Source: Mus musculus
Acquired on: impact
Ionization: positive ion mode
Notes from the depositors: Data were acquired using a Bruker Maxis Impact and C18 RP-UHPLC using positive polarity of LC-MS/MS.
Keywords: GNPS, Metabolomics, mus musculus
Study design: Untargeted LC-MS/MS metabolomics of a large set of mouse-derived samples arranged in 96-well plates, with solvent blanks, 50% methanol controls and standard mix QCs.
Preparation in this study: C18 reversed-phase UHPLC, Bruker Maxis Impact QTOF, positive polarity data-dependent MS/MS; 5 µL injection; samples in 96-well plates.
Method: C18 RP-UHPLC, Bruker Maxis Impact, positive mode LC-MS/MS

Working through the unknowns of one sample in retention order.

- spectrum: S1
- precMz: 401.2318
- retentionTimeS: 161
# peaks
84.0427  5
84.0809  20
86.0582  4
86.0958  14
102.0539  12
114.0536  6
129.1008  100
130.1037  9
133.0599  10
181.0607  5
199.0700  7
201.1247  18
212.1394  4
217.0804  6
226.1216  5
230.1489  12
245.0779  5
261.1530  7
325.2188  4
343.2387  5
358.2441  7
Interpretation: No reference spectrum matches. No formula scored well. Small ions: 102.0539 C4H8NO2+, 86.0958 C5H12N+, 84.0809 C5H10N+. Possible markers: 84.0809 (lysine or pipecolate immonium).

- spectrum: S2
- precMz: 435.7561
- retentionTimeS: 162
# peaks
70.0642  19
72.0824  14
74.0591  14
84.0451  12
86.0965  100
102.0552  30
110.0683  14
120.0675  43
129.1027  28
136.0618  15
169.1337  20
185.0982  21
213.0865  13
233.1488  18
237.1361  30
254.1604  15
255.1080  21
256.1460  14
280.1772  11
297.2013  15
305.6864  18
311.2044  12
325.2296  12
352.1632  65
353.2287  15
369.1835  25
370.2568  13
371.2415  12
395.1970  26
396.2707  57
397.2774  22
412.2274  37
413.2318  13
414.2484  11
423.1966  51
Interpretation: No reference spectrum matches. No formula scored well. Small ions: 169.1337 C9H17N2O+, 102.0552 C4H8NO2+, 86.0965 C5H12N+, 74.0591 C3H8NO+, 70.0642 C4H8N+. Possible markers: 86.0965 (leucine or isoleucine immonium), 70.0642 (proline immonium).

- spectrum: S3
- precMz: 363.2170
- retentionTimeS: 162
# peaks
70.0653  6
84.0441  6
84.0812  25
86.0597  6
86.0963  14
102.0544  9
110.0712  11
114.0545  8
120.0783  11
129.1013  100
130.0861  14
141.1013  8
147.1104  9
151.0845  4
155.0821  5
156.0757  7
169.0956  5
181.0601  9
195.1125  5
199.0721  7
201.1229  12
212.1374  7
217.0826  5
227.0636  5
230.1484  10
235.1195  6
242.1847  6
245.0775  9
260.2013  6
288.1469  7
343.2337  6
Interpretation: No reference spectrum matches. No formula scored well. Small ions: 156.0757 C6H10N3O2+, 130.0861 C6H12NO2+, 114.0545 C5H8NO2+, 102.0544 C4H8NO2+, 86.0963 C5H12N+, 86.0597 C4H8NO+, 84.0812 C5H10N+, 84.0441 C4H6NO+, 70.0653 C4H8N+. Possible markers: 84.0812 (lysine or pipecolate immonium).
